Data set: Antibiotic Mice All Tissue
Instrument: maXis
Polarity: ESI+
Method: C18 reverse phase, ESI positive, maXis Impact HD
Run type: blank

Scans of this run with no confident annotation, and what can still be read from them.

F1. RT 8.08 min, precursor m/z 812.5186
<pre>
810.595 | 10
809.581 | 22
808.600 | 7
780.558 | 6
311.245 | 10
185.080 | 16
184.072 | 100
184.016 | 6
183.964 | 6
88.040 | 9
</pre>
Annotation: Ion formula probably C47H75NO8P+. Confidence 0.56.
Assigned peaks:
88.040 C3H6NO2+
183.964 C2H3NO7P+
184.016 C7H7NO3P+
185.080 C9H13O4+

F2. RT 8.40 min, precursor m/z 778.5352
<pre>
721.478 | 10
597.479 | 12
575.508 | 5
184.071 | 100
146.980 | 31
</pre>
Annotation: Ion formula probably C44H77NO8P+. Class: Glycerophospholipids. Confidence 0.90.
Assigned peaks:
721.478 C41H70O8P+ (loss of C3H7N)

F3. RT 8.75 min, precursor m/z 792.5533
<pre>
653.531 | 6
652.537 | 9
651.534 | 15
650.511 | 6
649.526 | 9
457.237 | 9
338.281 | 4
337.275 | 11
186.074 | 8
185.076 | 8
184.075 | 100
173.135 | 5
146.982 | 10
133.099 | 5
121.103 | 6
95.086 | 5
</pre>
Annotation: Ion formula probably C45H79NO8P+. Class: Glycerophospholipids. Confidence 0.87.
Assigned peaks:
95.086 C7H11+
186.074 C8H12NO4+
337.275 C21H37O3+
457.237 C23H38O7P+
651.534 C43H71O4+

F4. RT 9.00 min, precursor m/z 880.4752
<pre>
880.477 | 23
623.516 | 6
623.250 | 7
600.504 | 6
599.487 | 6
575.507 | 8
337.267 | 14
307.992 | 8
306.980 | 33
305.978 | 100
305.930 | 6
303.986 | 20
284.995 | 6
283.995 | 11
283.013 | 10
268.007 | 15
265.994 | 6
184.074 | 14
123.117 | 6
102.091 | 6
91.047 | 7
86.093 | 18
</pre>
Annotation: Small ions: 123.117 C9H15+.

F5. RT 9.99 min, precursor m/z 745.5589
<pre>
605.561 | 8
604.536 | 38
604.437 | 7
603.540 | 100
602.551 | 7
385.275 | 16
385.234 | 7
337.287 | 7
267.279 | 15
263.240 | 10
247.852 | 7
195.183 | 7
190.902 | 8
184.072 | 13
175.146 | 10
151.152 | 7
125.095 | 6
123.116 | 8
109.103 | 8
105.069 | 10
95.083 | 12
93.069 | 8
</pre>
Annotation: Neutral losses: C2H8NO4P to 604.536. Small ions: 93.069 C7H9+.

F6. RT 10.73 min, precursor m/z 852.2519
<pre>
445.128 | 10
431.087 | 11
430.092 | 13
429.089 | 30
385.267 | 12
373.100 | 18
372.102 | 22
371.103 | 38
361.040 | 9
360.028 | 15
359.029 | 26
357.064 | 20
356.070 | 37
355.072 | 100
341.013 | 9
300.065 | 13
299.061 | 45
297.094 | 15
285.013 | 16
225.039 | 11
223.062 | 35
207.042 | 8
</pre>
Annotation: Reads as siloxane background ion. Confidence 0.95.
